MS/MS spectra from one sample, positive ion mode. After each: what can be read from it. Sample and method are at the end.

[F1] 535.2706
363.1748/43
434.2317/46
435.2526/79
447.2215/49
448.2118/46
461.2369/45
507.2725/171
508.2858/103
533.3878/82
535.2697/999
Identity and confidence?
Neutral losses: CO to 507.2725. Formula: undetermined. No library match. RT 12.5 min.

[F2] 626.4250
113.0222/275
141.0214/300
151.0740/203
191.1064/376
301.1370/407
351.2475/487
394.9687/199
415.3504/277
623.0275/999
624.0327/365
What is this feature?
Best ion formula, uncertain: C34H60NO9+. This scan alone may not settle the call. RT 11.6 min.

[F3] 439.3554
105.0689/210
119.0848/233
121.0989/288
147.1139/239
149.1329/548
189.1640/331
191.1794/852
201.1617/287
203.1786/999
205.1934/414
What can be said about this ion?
Ion formula C30H47O2+; adduct and structure open. RT 11.5 min.

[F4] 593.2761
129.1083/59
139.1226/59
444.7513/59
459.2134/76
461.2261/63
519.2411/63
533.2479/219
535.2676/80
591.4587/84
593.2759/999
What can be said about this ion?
Best ion formula, uncertain: C35H37N4O5+. This scan alone may not settle the call. RT 12.2 min.

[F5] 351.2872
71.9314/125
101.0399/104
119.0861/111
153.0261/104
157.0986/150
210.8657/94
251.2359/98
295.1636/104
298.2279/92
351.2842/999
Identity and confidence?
Best ion formula, uncertain: C20H40NaO3+. Another ion of the same compound would help confirm this. RT 12.4 min.

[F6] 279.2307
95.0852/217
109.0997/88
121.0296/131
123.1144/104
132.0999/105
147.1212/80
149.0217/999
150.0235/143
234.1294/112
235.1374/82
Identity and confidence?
Best ion formula, uncertain: C18H31O2+. Some main peaks are unassigned, so the spectrum may be mixed. RT 11.1 min.

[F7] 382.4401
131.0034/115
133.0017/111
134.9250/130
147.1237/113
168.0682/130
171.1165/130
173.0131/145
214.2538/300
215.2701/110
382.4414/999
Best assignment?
Best ion formula, uncertain: C26H56N+. RT 12.1 min.

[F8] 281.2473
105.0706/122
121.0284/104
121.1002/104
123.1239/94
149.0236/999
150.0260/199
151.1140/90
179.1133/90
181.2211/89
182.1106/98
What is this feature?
Best ion formula, uncertain: C18H33O2+. Some main peaks are unassigned, so the spectrum may be mixed. RT 10.6 min.

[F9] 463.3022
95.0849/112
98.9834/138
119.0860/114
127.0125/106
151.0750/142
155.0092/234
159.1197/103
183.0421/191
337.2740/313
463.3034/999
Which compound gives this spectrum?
Fragments with one fitting formula: 119.0860 C9H11+, 95.0849 C7H11+. Formula: undetermined. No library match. RT 10.2 min.

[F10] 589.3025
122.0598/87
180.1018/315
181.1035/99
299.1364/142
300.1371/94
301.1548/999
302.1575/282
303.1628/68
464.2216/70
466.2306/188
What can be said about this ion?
Ion C33H41N4O6+, likely [M+H]+ of C33H40N4O6; structure open. Class: Tetrapyrroles and derivatives. Estimated probability 0.92. RT 9.7 min.
Peaks:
- 466.2306 C26H32N3O5+ (loss of C7H9NO)
- 464.2216 C31H30NO3+ (loss of C2H11N3O3)
- 301.1548 C17H21N2O3+
- 300.1371 C21H18NO+
- 299.1364 C17H19N2O3+
- 180.1018 C10H14NO2+
- 122.0598 C7H8NO+
Ranked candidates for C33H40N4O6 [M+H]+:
- C=CC1=C(C)C(Cc2[nH]c(Cc3[nH]c(CC4NC(=O)C(C)=C4C=C)c(C)c3CCC(=O)O)c(CCC(=O)O)c2C)NC1=O (0.30)
- C=CC1=C(C)C(Cc2[nH]c(Cc3[nH]c(CC4NC(=O)C(C=C)=C4C)c(C)c3CCC(=O)O)c(CCC(=O)O)c2C)NC1=O (in silico) (0.03)
- none of these (0.67)

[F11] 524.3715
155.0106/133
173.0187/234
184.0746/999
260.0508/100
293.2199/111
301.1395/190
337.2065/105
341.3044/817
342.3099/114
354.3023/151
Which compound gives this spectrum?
Best ion formula, uncertain: C26H55NO7P+. Class: Glycerophospholipids. Estimated probability 0.84. RT 10.0 min.
Peaks:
- 341.3044 C21H41O3+ (loss of C5H14NO4P)
- 301.1395 C11H26O7P+
- 184.0746 C12H10NO+
- 155.0106 C3H8O5P+

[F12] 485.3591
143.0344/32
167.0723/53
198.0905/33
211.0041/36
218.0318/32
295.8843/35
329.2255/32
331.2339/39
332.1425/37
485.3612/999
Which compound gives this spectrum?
Ion formula C29H50NaO4+; adduct and structure open. Another ion of the same compound would help confirm this. RT 12.1 min.

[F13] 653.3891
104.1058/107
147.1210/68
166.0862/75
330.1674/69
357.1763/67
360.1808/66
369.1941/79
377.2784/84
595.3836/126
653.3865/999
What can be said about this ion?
Best ion formula, uncertain: C33H58NaO11+. Another ion of the same compound would help confirm this. RT 10.1 min.

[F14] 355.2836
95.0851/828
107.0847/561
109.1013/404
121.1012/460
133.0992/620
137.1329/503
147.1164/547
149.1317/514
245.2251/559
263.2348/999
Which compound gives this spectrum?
Ion C21H39O4+, likely [M+H]+ of C21H38O4; structure open. Estimated probability 0.91. RT 10.9 min.
Peaks:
- 263.2348 C18H31O+ (loss of C3H8O3)
- 245.2251 C18H29+ (loss of C3H10O4)
- 149.1317 C11H17+
- 147.1164 C11H15+
- 137.1329 C10H17+
- 121.1012 C9H13+
- 109.1013 C8H13+
- 107.0847 C8H11+
- 95.0851 C7H11+

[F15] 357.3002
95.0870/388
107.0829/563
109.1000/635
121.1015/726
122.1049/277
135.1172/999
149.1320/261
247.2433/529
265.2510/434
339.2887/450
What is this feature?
Ion C21H41O4+, likely [M+H]+ of C21H40O4; structure open. RT 11.7 min.

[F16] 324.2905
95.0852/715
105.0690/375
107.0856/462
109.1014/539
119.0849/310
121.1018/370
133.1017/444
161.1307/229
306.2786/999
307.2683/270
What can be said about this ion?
Ion C20H38NO2+, likely [M+H]+ of C20H37NO2; structure open. Estimated probability 0.93. RT 10.3 min.
Peaks:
- 306.2786 C20H36NO+ (loss of H2O)
- 119.0849 C9H11+
- 109.1014 C8H13+
- 107.0856 C8H11+
- 105.0690 C8H9+
- 95.0852 C7H11+

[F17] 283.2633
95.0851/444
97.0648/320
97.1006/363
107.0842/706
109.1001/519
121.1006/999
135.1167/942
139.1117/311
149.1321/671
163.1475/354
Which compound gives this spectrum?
Ion C18H35O2+, likely [M+H]+ of C18H34O2; structure open. Class: Fatty Acyls. Estimated probability 0.85. RT 10.3 min.
Peaks:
- 149.1321 C11H17+ (loss of C7H18O2)
- 139.1117 C9H15O+ (loss of C9H20O)
- 135.1167 C10H15+ (loss of C8H20O2)
- 121.1006 C9H13+ (loss of C9H22O2)
- 109.1001 C8H13+ (loss of C10H22O2)
- 107.0842 C8H11+ (loss of C10H24O2)
- 97.1006 C7H13+ (loss of C11H22O2)
- 97.0648 C6H9O+ (loss of C12H26O)
- 95.0851 C7H11+ (loss of C11H24O2)

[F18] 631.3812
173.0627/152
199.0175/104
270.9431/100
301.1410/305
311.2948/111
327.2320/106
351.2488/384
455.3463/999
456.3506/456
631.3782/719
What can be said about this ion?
Best ion formula, uncertain: C34H56NaO9+. Estimated probability 0.53. RT 11.5 min.
Peaks:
- 631.3782 C34H56NaO9+ precursor
- 455.3463 C28H48NaO3+ (loss of C6H8O6)
- 351.2488 C19H36NaO4+
- 327.2320 C22H31O2+
- 311.2948 C20H39O2+

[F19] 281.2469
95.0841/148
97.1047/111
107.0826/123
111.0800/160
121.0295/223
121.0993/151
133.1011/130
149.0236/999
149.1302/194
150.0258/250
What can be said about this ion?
Best ion formula, uncertain: C18H33O2+. Some main peaks are unassigned, so the spectrum may be mixed. RT 10.5 min.

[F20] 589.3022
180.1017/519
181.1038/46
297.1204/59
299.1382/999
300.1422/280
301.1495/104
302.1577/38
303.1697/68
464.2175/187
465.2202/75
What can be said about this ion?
Tentatively C=CC1=C(C)C(Cc2[nH]c(Cc3[nH]c(C=C4NC(=O)C(C)=C4CC)c(C)c3CCC(=O)O)c(CCC(=O)O)c2C)NC1=O or a related isomer (C33H40N4O6, [M+H]+). Class: Tetrapyrroles and derivatives. Estimated probability 0.51. RT 10.0 min.
Peaks:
- 303.1697 C17H23N2O3+
- 301.1495 C12H21N4O5+
- 299.1382 C17H19N2O3+
- 297.1204 C17H17N2O3+
- 180.1017 C10H14NO2+

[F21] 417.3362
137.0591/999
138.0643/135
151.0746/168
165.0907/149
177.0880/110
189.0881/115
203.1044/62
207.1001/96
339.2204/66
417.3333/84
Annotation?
Ion C27H45O3+, likely [M+H]+ of C27H44O3; structure open. Estimated probability 0.74. RT 10.4 min.
Peaks:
- 417.3333 C27H45O3+ precursor
- 207.1001 C12H15O3+
- 165.0907 C10H13O2+
- 151.0746 C9H11O2+
- 137.0591 C8H9O2+

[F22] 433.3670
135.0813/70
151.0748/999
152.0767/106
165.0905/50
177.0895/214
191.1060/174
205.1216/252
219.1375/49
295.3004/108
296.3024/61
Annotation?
Best ion formula, uncertain: C28H49O3+. Class: Prenol lipids. Estimated probability 0.70. RT 11.5 min.
Peaks:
- 219.1375 C14H19O2+
- 205.1216 C13H17O2+
- 191.1060 C12H15O2+
- 177.0895 C11H13O2+
- 165.0905 C10H13O2+
- 151.0748 C9H11O2+
Ranked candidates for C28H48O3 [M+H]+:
- 13'-Hydroxy-gamma-tocopherol, Cc1c(O)cc2c(c1C)OC(C)(CCCC(C)CCCC(C)CCCC(C)CO)CC2 (0.19)
- Cc1cc(O)c(C)c2c1OC(C)(CCCC(C)CCCC(C)CCCC(C)CO)CC2 (in silico) (0.03)
- none of these (0.78)

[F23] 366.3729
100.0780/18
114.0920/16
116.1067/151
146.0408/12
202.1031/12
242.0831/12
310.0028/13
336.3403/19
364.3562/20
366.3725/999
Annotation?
Best ion formula, uncertain: C24H48NO+. Estimated probability 0.57. RT 10.1 min.
Peaks:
- 366.3725 C24H48NO+ precursor
- 116.1067 C6H14NO+

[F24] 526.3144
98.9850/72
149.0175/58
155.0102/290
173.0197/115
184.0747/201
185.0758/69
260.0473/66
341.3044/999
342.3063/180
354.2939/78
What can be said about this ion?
Tentatively the lipid LPS 18:0 (C24H48NO9P, [M+H]+). Estimated probability 0.55. RT 10.0 min.
Peaks:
- 341.3044 C21H41O3+ (loss of C3H8NO6P)
- 184.0747 C12H10NO+
- 173.0197 C3H10O6P+
- 155.0102 C3H8O5P+

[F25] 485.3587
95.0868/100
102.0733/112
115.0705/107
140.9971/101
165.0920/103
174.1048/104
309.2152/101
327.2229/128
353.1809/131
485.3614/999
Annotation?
Best ion formula, uncertain: C31H49O4+. This scan alone may not settle the call. RT 10.6 min.

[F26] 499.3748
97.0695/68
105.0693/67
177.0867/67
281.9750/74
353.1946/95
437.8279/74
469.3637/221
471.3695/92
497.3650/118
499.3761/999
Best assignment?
Neutral losses: CH2O to 469.3637. Fragments with one fitting formula: 105.0693 C8H9+. Formula: undetermined. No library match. RT 9.8 min.

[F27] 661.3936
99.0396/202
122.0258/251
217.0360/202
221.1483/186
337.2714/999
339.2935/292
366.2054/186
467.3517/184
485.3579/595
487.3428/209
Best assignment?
Best ion formula, uncertain: C35H58NaO10+. This scan alone may not settle the call. RT 9.8 min.

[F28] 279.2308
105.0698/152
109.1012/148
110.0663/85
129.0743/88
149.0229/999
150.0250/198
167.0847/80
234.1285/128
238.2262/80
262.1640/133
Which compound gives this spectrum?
Best ion formula, uncertain: C18H31O2+. Some main peaks are unassigned, so the spectrum may be mixed. RT 11.2 min.

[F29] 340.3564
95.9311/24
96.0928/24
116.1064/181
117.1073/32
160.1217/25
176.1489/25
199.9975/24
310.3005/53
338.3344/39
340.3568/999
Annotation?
Best ion formula, uncertain: C22H46NO+. RT 9.8 min.

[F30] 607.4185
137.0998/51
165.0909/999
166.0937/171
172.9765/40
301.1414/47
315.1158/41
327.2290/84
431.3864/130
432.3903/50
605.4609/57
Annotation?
Best ion formula, uncertain: C35H59O8+. Class: Prenol lipids. Estimated probability 0.88. RT 11.2 min.
Peaks:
- 431.3864 C29H51O2+ (loss of C6H8O6)
- 327.2290 C22H31O2+
- 301.1414 C18H21O4+
- 165.0909 C10H13O2+

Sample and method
Organisms in the study include: Homo sapiens, Rattus norvegicus
Acquired on: maXis
Preparation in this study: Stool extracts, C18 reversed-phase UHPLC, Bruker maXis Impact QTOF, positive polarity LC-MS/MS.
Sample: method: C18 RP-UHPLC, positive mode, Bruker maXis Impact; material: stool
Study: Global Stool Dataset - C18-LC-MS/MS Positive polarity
Keywords: Stool
MassIVE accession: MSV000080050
